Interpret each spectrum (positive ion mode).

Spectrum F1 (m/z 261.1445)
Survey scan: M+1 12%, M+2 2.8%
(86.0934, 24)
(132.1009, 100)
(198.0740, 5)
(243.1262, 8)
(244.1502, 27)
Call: Best ion formula, uncertain: C11H21N2O5+. Class: Carboxylic acids and derivatives. (p = 0.65). tR 17.6 min. Collision energy 35.
Structure candidates for C11H20N2O5 [M+H]+, most likely first: 0.16 2-[[(4S)-4-amino-4-carboxybutanoyl]amino]hexanoic acid, CCCCC(NC(=O)CCC(N)C(=O)O)C(=O)O; 0.06 gamma-Glu-Ile, CCC(C)C(NC(=O)CCC(N)C(=O)O)C(=O)O; 0.06 gamma-Glutamylleucine, CC(C)CC(NC(=O)CCC(N)C(=O)O)C(=O)O; 0.72 none of these

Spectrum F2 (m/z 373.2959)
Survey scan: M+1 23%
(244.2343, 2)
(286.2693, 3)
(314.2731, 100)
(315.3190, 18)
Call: Best ion formula, uncertain: C22H37N4O+. This scan alone may not settle the call. (p = 0.85). tR 17.6 min. Collision energy 35.

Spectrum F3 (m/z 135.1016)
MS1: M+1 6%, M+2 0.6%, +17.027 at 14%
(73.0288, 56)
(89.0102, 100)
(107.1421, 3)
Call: Best ion formula, uncertain: C6H15O3+. Some main peaks are unassigned, so the spectrum may be mixed. tR 17.7 min. Collision energy 35.

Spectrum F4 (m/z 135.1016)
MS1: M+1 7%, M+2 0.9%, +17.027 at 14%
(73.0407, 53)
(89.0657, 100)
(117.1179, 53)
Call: Best ion formula, uncertain: C6H15O3+. This scan alone may not settle the call. Some main peaks are unassigned, so the spectrum may be mixed. tR 17.8 min. Collision energy 35.

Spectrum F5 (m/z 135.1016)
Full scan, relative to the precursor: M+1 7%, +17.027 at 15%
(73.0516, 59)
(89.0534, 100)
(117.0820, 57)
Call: The ion is C6H15O3+. This scan alone may not settle the call. Some main peaks are unassigned, so the spectrum may be mixed. tR 17.8 min. Collision energy 35.

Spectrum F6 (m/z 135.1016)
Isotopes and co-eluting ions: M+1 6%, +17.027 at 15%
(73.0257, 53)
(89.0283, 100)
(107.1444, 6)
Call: Best ion formula, uncertain: C6H15O3+. This scan alone may not settle the call. Some main peaks are unassigned, so the spectrum may be mixed. tR 17.9 min. Collision energy 35.

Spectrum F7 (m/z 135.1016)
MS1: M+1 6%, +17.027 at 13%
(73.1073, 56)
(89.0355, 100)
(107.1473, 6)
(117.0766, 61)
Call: The ion is C6H15O3+. This scan alone may not settle the call. Some main peaks are unassigned, so the spectrum may be mixed. tR 17.9 min. Collision energy 35.

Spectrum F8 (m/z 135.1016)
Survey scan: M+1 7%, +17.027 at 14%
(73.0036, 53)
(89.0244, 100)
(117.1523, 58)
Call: The ion is C6H15O3+. This scan alone may not settle the call. Some main peaks are unassigned, so the spectrum may be mixed. tR 17.9 min. Collision energy 35.

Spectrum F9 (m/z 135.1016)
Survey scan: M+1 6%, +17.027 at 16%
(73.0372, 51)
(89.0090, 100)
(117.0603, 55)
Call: Best ion formula, uncertain: C6H15O3+. Some main peaks are unassigned, so the spectrum may be mixed. tR 18.0 min. Collision energy 35.

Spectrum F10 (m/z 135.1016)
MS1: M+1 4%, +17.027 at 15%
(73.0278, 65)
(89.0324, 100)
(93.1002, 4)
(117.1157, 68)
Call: The ion is C6H15O3+. This scan alone may not settle the call. Some main peaks are unassigned, so the spectrum may be mixed. tR 18.0 min. Collision energy 35.

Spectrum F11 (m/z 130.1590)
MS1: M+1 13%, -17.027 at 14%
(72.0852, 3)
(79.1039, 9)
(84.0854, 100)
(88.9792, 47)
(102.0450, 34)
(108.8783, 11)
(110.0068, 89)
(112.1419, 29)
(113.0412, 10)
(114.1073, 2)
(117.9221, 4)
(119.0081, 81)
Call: Best ion formula, uncertain: C8H20N+. Some main peaks are unassigned, so the spectrum may be mixed. tR 19.5 min. Collision energy 35.

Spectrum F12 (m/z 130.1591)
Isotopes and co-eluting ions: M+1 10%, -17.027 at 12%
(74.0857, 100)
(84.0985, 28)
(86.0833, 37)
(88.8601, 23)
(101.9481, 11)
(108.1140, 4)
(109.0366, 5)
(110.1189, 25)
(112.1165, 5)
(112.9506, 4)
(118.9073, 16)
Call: Best ion formula, uncertain: C8H20N+. Some main peaks are unassigned, so the spectrum may be mixed. tR 19.6 min. Collision energy 35.

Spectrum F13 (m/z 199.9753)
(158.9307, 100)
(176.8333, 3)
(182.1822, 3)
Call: Likely inorganic or metal-containing ion. (p = 0.65) The spectrum may be mixed. tR 21.5 min. Collision energy 35.

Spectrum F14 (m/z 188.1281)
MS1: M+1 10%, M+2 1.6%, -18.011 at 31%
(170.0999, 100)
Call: Best ion formula, uncertain: C9H18NO3+. This scan alone may not settle the call. Some main peaks are unassigned, so the spectrum may be mixed. tR 21.9 min. Collision energy 35.

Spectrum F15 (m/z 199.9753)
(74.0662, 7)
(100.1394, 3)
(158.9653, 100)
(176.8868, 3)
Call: Likely inorganic or metal-containing ion. (p = 0.65) The spectrum may be mixed. tR 26.0 min. Collision energy 35.

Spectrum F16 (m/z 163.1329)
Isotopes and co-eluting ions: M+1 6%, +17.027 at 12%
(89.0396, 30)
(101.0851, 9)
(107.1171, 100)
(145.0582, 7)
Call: Best ion formula, uncertain: C8H19O3+. Some main peaks are unassigned, so the spectrum may be mixed. tR 26.3 min. Collision energy 35.

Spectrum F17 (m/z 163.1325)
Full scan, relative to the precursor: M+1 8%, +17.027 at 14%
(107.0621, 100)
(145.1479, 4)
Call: Best ion formula, uncertain: C8H19O3+. This scan alone may not settle the call. Some main peaks are unassigned, so the spectrum may be mixed. tR 26.3 min. Collision energy 35.

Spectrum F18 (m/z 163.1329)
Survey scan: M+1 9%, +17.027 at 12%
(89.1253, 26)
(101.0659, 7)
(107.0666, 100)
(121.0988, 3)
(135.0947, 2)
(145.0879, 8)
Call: Best ion formula, uncertain: C8H19O3+. Some main peaks are unassigned, so the spectrum may be mixed. tR 26.5 min. Collision energy 35.

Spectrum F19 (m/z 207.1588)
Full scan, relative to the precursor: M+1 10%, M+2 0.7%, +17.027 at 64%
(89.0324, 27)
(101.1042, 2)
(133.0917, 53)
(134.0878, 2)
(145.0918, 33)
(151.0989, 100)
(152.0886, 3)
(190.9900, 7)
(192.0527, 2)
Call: Best ion formula, uncertain: C10H23O4+. This scan alone may not settle the call. Some main peaks are unassigned, so the spectrum may be mixed. tR 27.0 min. Collision energy 35.

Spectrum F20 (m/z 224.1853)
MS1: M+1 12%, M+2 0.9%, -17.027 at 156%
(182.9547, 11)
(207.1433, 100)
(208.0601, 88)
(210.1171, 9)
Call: Best ion formula, uncertain: C10H26NO4+. Another ion of the same compound would help confirm this. Some main peaks are unassigned, so the spectrum may be mixed. tR 27.1 min. Collision energy 35.

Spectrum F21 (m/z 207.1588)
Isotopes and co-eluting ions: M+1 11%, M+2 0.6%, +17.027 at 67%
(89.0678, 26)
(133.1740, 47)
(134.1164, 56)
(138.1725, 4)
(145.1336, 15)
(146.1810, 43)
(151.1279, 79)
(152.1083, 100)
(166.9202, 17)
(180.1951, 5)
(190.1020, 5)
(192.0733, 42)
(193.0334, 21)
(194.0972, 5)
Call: Best ion formula, uncertain: C10H23O4+. This scan alone may not settle the call. Some main peaks are unassigned, so the spectrum may be mixed. tR 27.1 min. Collision energy 35.

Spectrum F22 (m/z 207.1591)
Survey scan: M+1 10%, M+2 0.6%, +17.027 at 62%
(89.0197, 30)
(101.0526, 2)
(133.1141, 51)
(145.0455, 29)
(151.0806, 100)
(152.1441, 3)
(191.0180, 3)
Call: Best ion formula, uncertain: C10H23O4+. This scan alone may not settle the call. Some main peaks are unassigned, so the spectrum may be mixed. tR 27.1 min. Collision energy 35.

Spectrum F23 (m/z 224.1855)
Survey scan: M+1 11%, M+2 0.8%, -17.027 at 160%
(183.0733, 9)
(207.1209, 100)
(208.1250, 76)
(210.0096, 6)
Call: Best ion formula, uncertain: C10H26NO4+. Another ion of the same compound would help confirm this. Some main peaks are unassigned, so the spectrum may be mixed. tR 27.1 min. Collision energy 35.

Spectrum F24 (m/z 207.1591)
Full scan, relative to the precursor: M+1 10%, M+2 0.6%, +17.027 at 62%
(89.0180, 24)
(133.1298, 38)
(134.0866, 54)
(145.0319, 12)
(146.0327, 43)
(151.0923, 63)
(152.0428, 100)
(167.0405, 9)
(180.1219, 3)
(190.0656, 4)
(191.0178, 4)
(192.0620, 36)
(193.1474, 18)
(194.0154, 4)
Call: Best ion formula, uncertain: C10H23O4+. This scan alone may not settle the call. Some main peaks are unassigned, so the spectrum may be mixed. tR 27.1 min. Collision energy 35.

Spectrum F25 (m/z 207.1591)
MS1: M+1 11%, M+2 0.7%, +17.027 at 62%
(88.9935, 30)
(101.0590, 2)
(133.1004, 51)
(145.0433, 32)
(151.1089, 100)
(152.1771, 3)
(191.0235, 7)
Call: Best ion formula, uncertain: C10H23O4+. This scan alone may not settle the call. Some main peaks are unassigned, so the spectrum may be mixed. tR 27.2 min. Collision energy 35.

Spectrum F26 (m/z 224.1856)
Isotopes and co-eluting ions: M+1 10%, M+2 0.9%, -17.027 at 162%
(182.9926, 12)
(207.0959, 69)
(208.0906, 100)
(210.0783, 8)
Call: Best ion formula, uncertain: C10H26NO4+. Another ion of the same compound would help confirm this. Some main peaks are unassigned, so the spectrum may be mixed. tR 27.2 min. Collision energy 35.

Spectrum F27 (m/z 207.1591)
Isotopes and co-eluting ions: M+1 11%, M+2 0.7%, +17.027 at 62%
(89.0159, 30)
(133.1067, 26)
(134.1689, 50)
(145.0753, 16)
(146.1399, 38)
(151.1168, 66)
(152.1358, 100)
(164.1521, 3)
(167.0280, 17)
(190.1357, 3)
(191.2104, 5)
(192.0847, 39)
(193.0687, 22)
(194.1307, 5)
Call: Best ion formula, uncertain: C10H23O4+. This scan alone may not settle the call. Some main peaks are unassigned, so the spectrum may be mixed. tR 27.2 min. Collision energy 35.

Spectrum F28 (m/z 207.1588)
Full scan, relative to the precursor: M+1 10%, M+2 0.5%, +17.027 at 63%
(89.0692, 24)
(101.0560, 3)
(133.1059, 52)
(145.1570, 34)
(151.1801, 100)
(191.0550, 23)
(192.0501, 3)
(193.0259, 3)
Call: Best ion formula, uncertain: C10H23O4+. This scan alone may not settle the call. Some main peaks are unassigned, so the spectrum may be mixed. tR 27.2 min. Collision energy 35.

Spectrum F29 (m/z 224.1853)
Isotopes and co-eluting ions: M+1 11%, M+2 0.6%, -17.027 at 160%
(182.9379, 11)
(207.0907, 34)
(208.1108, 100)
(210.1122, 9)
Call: Best ion formula, uncertain: C10H26NO4+. Another ion of the same compound would help confirm this. Some main peaks are unassigned, so the spectrum may be mixed. tR 27.2 min. Collision energy 35.

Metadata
Listed for the study as a whole: Physcomitrium patens, blank sample
Mass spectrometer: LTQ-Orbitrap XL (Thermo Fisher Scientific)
Sample: treatment: 18O treatment; organism: Physcomitrium patens; strain: Gransden; tissue: gametophore
Data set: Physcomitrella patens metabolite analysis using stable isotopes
